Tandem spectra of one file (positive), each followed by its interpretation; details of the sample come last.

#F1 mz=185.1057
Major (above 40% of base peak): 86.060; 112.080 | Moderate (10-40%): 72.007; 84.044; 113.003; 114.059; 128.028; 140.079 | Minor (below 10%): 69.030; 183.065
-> Unassigned. Elutes at 127 s.

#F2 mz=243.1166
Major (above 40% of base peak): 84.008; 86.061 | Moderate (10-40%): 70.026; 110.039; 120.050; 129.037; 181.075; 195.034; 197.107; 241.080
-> Fragments with one fitting formula: 84.008 C3H2NO2+. Elutes at 129 s.

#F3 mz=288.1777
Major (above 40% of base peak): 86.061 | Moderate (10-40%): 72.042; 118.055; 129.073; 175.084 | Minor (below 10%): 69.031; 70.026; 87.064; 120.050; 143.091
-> Reads as magnesium adduct ion (MgC11H26N3O4+). Elutes at 136 s.

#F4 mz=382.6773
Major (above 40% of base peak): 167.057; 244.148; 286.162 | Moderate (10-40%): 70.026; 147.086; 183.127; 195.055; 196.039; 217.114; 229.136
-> No annotation. Elutes at 136 s.

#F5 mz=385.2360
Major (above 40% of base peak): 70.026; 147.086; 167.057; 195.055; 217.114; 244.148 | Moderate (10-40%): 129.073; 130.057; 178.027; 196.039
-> Unassigned. Elutes at 140 s.

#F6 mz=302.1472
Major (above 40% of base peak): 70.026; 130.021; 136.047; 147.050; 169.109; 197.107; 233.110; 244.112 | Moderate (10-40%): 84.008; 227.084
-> Fragments with one fitting formula: 84.008 C3H2NO2+. Elutes at 146 s.

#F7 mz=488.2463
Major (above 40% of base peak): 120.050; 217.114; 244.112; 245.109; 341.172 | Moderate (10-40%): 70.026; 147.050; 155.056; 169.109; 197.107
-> Unknown. Elutes at 149 s.

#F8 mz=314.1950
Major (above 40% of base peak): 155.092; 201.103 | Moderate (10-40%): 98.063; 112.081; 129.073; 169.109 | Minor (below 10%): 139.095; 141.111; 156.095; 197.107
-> Fragments with one fitting formula: 155.092 C6H11N4O+. Elutes at 150 s.

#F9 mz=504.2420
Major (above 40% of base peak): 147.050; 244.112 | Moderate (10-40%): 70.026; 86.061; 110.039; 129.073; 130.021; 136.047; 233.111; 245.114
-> Fragments with one fitting formula: 86.061 C4H8NO+. Elutes at 152 s.

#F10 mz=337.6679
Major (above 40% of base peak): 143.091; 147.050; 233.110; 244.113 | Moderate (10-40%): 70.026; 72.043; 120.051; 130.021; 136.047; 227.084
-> Unassigned. Elutes at 154 s.

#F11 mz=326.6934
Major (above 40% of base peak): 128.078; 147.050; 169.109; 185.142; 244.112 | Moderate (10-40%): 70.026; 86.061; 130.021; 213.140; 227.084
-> Not annotated. Elutes at 168 s.

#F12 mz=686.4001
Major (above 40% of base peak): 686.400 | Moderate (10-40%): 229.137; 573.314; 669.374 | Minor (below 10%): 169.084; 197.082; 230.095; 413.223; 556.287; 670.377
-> Precursor loses NH3 to 669.374. Elutes at 177 s.

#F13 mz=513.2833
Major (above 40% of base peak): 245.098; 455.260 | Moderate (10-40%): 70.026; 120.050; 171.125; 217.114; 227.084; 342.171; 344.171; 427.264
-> No annotation. Elutes at 197 s.

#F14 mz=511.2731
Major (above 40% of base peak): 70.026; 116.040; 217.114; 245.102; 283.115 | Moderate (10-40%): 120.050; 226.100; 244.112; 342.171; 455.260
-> Unknown. Elutes at 200 s.

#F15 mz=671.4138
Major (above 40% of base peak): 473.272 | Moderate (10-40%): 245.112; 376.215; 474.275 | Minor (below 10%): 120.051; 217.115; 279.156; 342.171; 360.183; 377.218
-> Ion formula probably C35H55N6O7+. The call may need more than this one scan. Elutes at 201 s.

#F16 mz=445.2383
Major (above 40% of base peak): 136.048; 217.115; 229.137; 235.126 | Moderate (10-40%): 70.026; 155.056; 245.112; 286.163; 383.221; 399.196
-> Reads as magnesium adduct ion (MgC17H38N2O8Na+). Elutes at 202 s.

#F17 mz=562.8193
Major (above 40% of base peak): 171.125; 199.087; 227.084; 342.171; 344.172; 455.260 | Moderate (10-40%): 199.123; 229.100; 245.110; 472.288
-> Unknown. Elutes at 205 s.

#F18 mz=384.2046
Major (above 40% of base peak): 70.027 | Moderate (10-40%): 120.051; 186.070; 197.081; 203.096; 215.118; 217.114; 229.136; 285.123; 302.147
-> Not annotated. Elutes at 211 s.

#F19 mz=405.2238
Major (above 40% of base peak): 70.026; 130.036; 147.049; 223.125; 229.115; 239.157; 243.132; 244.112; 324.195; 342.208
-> No confident match or formula. Elutes at 233 s.

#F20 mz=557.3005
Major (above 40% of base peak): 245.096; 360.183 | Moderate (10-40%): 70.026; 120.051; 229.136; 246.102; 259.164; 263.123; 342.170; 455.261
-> Unknown. Elutes at 237 s.

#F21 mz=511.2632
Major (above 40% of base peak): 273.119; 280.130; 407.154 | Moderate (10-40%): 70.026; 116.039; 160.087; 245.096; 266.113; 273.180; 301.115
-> Fragments with one fitting formula: 160.087 C9H10N3+. Elutes at 240 s.

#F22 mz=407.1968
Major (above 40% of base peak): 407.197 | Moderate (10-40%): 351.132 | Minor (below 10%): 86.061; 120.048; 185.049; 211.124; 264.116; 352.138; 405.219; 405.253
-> Precursor loses C4H8 to 351.132. Elutes at 247 s.

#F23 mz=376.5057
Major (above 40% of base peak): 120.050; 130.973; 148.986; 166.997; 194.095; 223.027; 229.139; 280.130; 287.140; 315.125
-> Likely inorganic or metal-containing ion. This scan alone may not settle the call. Elutes at 254 s.

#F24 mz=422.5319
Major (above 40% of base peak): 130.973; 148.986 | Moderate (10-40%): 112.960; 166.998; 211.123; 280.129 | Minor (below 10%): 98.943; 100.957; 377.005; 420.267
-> Likely inorganic or metal-containing ion. This scan alone may not settle the call. Elutes at 268 s.

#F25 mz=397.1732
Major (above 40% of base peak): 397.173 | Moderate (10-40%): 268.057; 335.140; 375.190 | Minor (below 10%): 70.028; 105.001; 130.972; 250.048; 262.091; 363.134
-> Ion formula probably C20H26N2NaO5+. This scan alone may not settle the call. Elutes at 275 s.

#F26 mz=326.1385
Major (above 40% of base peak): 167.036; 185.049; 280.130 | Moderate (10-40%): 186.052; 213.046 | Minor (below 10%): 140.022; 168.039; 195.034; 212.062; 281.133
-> Ion C19H20NO4+, likely [M+H]+ of C19H19NO4; structure open. Elutes at 276 s.

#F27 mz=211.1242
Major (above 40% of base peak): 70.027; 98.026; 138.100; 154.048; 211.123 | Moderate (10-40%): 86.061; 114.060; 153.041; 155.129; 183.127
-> Not annotated. Elutes at 281 s.

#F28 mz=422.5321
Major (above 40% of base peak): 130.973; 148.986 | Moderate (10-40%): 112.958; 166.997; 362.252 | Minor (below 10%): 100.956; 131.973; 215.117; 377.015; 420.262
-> Likely inorganic or metal-containing ion. Elutes at 318 s.

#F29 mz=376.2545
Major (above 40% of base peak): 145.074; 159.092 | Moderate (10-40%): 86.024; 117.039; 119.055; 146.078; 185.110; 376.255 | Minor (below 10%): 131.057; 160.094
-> Fragments with one fitting formula: 159.092 C10H11N2+, 86.024 C3H4NO2+. Possible markers: 159.092 (tryptophan immonium). Elutes at 340 s.

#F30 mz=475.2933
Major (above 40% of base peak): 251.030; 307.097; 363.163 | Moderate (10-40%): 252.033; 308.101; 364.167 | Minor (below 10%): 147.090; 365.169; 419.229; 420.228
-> Ion formula probably C26H35N8O+. Another ion of the same compound would help confirm this. Some main peaks are unassigned, so the spectrum may be mixed. Elutes at 342 s.

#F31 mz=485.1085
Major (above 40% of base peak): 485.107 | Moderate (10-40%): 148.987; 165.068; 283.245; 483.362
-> Likely siloxane background ion. This scan alone may not settle the call. Elutes at 347 s.

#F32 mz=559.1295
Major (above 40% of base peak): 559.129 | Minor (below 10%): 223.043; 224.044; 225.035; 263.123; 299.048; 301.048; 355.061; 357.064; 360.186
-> Ion formula probably C26H25ClN6NaO3S+. This scan alone may not settle the call. Elutes at 372 s.
Chance of each structure for C26H25ClN6O3S [M+Na]+: N#CCCN(C1CCCC1)S(=O)(=O)c1ccc(Nc2ncc3c(n2)-c2ccc(Cl)cc2NC(=O)C3)cc1 0.08; [C-]#[N+]CCN(C1CCCC1)S(=O)(=O)c1ccc(Nc2ncc3c(n2)-c2ccc(Cl)cc2NC(=O)C3)cc1 0.03; other 0.89

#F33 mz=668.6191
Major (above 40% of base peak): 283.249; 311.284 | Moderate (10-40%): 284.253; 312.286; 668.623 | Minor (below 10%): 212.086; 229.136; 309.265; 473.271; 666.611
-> Ion formula probably C41H82NO5+. This scan alone may not settle the call. Elutes at 390 s.

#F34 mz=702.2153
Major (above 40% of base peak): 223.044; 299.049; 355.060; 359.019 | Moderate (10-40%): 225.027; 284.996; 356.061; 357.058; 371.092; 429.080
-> Tentative formulas, best first: C30H35F3N3O13+ (100% of fragment height); C32H36N3O15+ (93% of fragment height). Top candidate: [M+H]+ of C30H34F3N3O13. Elutes at 414 s.

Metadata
Species named by the depositors: Skin microbe isolates
Instrument: impact HD
Preparation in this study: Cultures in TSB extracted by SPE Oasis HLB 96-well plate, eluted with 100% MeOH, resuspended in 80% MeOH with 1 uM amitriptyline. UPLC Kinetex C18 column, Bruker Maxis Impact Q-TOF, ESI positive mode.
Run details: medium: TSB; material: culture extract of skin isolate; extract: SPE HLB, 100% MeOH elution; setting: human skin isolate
Study: Human Skin Microbiome Isolates
Keywords: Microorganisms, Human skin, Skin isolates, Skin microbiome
